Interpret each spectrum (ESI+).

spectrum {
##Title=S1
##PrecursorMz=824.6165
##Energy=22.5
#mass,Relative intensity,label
75.9555,33,
81.0699,24,
95.0855,26,
97.1006,28,
184.0732,139,C5H15NO4P+
205.1945,36,
332.2953,25,
395.3512,344,C25H47O3+
683.5968,999,C45H79O4+ loss of C2H8NO4P
808.3896,23,
}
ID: Tentative composition C47H87NO8P+. It comes off at 10.5 min.

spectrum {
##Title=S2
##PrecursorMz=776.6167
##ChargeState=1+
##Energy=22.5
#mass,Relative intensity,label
184.0734,999,C5H15NO4P+
776.6156,68,C43H87NO8P+ (precursor)
}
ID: [M+H]+ of PC 35:0, C43H86NO8P. It comes off at 9.7 min.

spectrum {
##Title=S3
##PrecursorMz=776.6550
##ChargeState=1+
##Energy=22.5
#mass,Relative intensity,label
184.0733,999,C5H15NO4P+
474.6754,21,
549.9731,21,
772.4902,22,
776.6447,72,C44H91NO7P+ (precursor)
}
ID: C44H91NO7P+; most likely C44H90NO7P as [M+H]+. No structure assigned. It comes off at 10.9 min.

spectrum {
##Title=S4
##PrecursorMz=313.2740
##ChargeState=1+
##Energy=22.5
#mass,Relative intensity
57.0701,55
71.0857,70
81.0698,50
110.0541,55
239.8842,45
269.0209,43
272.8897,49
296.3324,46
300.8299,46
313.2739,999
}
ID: Tentative composition C19H37O3+. May be an in-source fragment. It comes off at 9.8 min.

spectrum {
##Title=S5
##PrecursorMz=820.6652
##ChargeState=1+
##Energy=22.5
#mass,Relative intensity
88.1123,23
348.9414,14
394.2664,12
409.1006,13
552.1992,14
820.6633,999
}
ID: Ion formula C47H91NNaO8+; adduct and structure open. Another ion of the same compound would help confirm this. It comes off at 11.1 min.

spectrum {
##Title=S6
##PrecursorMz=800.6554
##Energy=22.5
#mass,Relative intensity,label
184.0733,999,C5H15NO4P+
659.5969,245,C43H79O4+ loss of C3H12NO3P
800.6514,52,C46H91NO7P+ (precursor)
}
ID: Tentative composition C46H91NO7P+. It comes off at 10.8 min.

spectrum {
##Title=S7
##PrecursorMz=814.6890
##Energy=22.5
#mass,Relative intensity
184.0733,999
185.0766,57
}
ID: [M+H]+ of SM 42:2;O2, C47H93N2O6P. The selected precursor is its M+1 isotope peak. It comes off at 10.7 min.

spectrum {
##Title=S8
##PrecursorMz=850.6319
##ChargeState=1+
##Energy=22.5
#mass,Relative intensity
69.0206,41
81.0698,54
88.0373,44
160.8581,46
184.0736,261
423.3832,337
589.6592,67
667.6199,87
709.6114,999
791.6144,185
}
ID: Ion formula C49H89NO8P+; adduct and structure open. It comes off at 10.7 min.

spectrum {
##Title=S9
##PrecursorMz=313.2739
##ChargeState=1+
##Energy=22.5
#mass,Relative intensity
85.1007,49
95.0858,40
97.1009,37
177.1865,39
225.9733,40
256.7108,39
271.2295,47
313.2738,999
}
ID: Tentative composition C19H37O3+. It comes off at 11.2 min.

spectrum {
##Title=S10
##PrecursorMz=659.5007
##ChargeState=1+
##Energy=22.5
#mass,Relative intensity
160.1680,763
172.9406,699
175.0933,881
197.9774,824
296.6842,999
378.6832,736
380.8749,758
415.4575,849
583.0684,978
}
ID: Ion formula C39H72KO5+; adduct and structure open. Another ion of the same compound would help confirm this. Much of the strong signal is not assigned to this ion. It comes off at 10.5 min.

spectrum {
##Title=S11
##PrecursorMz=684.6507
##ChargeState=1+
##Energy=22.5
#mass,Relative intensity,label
88.1121,999,C5H14N+
94.1142,27,
126.9258,29,
164.0288,28,
322.6671,28,
401.1543,35,
428.8228,29,
502.2026,27,
648.6266,62,C42H82NO3+ loss of 2 H2O
666.6384,115,C42H84NO4+ loss of H2O
}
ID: Tentative composition C42H86NO5+. Class: Sphingolipids. It comes off at 11.3 min.

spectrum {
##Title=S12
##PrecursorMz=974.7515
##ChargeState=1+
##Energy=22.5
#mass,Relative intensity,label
103.8577,30,
198.0543,44,C12H8NO2+
230.2340,34,
284.2956,140,C18H38NO+
302.3038,43,C18H40NO2+
632.5411,62,
632.6331,999,C42H82NO2+
650.6438,539,C42H84NO3+
}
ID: Tentatively the lipid Hex2Cer 42:1;O2 (C54H103NO13, [M+H]+). It comes off at 10.7 min.

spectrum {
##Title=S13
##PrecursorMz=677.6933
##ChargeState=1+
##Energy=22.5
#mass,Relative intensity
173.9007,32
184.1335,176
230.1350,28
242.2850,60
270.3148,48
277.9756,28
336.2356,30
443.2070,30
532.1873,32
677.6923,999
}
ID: Tentative formulas, best first: C44H89N2O2+ (score 0.47, explains 42%). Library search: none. It comes off at 10.9 min.

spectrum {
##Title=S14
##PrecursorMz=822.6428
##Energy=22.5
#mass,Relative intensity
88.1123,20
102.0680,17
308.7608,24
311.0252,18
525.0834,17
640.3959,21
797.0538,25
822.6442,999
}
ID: Ion formula C46H89NNaO9+; adduct and structure open. Another ion of the same compound would help confirm this. It comes off at 10.5 min.

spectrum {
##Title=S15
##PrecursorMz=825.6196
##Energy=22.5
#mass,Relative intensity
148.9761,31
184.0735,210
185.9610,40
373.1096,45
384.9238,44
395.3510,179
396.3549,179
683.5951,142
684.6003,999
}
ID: Tentative composition C47H87NO8P+. The selected precursor is its M+1 isotope peak. It comes off at 10.5 min.

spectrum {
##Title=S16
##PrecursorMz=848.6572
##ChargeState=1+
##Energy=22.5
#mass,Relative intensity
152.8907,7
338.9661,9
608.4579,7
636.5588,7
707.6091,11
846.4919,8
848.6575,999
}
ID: Ion formula C48H91NNaO9+; adduct and structure open. Another ion of the same compound would help confirm this. It comes off at 10.5 min.

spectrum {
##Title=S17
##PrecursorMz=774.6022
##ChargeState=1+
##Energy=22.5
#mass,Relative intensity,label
88.1120,23,
184.0736,95,C5H15NO4P+
516.2732,21,
633.4793,44,
633.5812,999,C41H77O4+ loss of C2H8NO4P
656.1124,24,
}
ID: Tentative composition C43H85NO8P+. Class: Glycerophospholipids. It comes off at 10.6 min.

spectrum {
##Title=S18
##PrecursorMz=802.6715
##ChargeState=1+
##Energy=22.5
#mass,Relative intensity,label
184.0733,999,C5H15NO4P+
802.6780,63,
}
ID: Probably PC O-38:1, C46H92NO7P, as [M+H]+. It comes off at 11.0 min.

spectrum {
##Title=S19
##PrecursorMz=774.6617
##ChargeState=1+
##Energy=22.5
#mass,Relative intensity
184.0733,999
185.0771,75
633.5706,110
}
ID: Probably SM 39:1;O2, C44H89N2O6P, as [M+H]+. The selected precursor is its M+1 isotope peak. It comes off at 10.1 min.

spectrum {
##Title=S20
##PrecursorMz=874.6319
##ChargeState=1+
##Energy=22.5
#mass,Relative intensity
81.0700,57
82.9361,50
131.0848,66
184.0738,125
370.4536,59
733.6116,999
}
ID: Tentative composition C51H89NO8P+. It comes off at 10.5 min.

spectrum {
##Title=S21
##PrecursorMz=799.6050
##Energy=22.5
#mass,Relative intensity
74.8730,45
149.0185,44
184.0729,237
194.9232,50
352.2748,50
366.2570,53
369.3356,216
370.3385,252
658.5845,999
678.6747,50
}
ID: Ion formula C45H85NO8P+; adduct and structure open. Class: Glycerophospholipids. The selected precursor is its M+1 isotope peak. It comes off at 10.5 min.

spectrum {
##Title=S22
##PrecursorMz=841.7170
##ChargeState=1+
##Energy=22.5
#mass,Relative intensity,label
184.0734,999,C5H15NO4P+
}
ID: C49H98N2O6P+; most likely C49H97N2O6P as [M+H]+. No structure assigned. It comes off at 11.1 min.

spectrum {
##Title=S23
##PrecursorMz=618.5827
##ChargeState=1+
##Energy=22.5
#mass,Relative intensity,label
88.0169,30,
88.1123,45,C5H14N+
110.0349,22,
236.2369,154,C16H30N+
250.2549,75,
262.2528,999,C18H32N+
280.2628,140,C18H34NO+
570.5564,29,
600.5717,185,C40H74NO2+ loss of H2O
605.6494,24,
}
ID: Tentatively the lipid Cer 40:3;O2 (C40H75NO3, [M+H]+). It comes off at 9.9 min.

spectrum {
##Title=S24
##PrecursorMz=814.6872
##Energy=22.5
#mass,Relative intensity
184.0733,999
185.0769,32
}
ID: Probably SM 42:2;O2, C47H93N2O6P, as [M+H]+. The selected precursor is its M+1 isotope peak. The spectrum may be mixed. It comes off at 10.0 min.

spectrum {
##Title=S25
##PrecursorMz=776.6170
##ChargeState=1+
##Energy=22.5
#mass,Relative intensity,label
184.0734,999,C5H15NO4P+
776.6169,75,C43H87NO8P+ (precursor)
}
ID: C43H87NO8P+; most likely C43H86NO8P as [M+H]+. No structure assigned. A better scan would help confirm this. It comes off at 9.9 min.

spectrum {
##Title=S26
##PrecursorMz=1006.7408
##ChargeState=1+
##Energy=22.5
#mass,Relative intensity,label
160.2048,49,
282.2803,227,C18H36NO+
424.3759,67,C26H50NO3+
646.6136,89,C42H80NO3+
664.6238,999,C42H82NO4+
682.6342,313,C42H84NO5+
730.9260,62,
761.0669,54,
791.2888,57,
840.6527,55,
}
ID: C54H104NO15+; most likely C54H103NO15 as [M+H]+. No structure assigned. It comes off at 9.8 min.

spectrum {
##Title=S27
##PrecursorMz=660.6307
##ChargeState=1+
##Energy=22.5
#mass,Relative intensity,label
88.1125,31,
243.0376,32,
250.2530,162,C17H32N+
262.2527,999,C18H32N+
264.2690,186,C18H34N+
270.2456,32,
276.2677,53,C19H34N+
280.2634,164,C18H34NO+
320.8048,33,
642.6163,296,C43H80NO2+ loss of H2O
}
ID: Tentatively the lipid Cer 43:3;O2 (C43H81NO3, [M+H]+). It comes off at 11.1 min.

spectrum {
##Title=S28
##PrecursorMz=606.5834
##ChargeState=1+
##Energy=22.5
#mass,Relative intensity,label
68.1007,27,
88.1122,45,C5H14N+
224.2383,40,C15H30N+
236.2370,999,C16H30N+
250.2526,757,C17H32N+
254.2482,189,C16H32NO+
268.2632,79,C17H34NO+
570.5594,51,C39H72NO+ loss of 2 H2O
588.5705,265,C39H74NO2+ loss of H2O
}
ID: Tentatively the lipid Cer 39:2;O2 (C39H75NO3, [M+H]+). It comes off at 10.2 min.

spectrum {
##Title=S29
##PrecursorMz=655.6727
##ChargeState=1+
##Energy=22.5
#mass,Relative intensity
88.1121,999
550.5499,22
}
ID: Small ions: 88.1121 C5H14N+. Tentative formulas, best first: C41H87N2O3+ (score 0.25, explains 44%). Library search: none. It comes off at 10.1 min.

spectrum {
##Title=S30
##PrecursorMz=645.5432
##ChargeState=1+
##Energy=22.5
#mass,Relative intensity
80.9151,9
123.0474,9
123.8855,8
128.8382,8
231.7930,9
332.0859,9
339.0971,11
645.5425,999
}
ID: Ion formula C39H74NaO5+; adduct and structure open. Another ion of the same compound would help confirm this. It comes off at 11.2 min.

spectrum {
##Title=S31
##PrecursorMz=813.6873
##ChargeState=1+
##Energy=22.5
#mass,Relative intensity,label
91.2318,29,
91.2372,30,
184.0733,999,C5H15NO4P+
}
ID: Probably SM 42:2;O2, C47H93N2O6P, as [M+H]+. It comes off at 10.1 min.

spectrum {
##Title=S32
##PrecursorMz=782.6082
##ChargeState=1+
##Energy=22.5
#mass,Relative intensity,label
88.1122,55,C5H14N+
102.1276,64,C6H16N+
121.1013,57,C9H13+
184.0733,62,C5H15NO4P+
205.1954,55,C15H25+
271.2431,188,C20H31+
335.3303,66,C23H43O+
363.2893,999,C23H39O3+
420.3235,422,
710.2329,57,
}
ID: Tentative composition C45H85NO7P+. It comes off at 10.9 min.

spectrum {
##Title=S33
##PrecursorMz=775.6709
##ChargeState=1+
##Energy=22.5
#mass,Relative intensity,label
184.0733,999,C5H15NO4P+
}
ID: C44H92N2O6P+; most likely C44H91N2O6P as [M+H]+. No structure assigned. Class: Sphingolipids. A better scan would help confirm this. It comes off at 10.3 min.

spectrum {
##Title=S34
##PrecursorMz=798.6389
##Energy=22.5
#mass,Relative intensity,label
184.0733,999,C5H15NO4P+
657.5801,184,C43H77O4+ loss of C3H12NO3P
798.6401,54,C46H89NO7P+ (precursor)
}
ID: Probably PC O-38:3, C46H88NO7P, as [M+H]+. It comes off at 10.0 min.

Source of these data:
Sample origin: Homo sapiens
Instrument: Thermo Q Exactive Orbitrap
Time: 24 h
Treatment: untreated control
Material: HepG2 cells
Strain: HepG2
Method: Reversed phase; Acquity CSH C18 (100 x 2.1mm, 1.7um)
Title: Monophasic lipidomics extraction in cancer cell line
Accession: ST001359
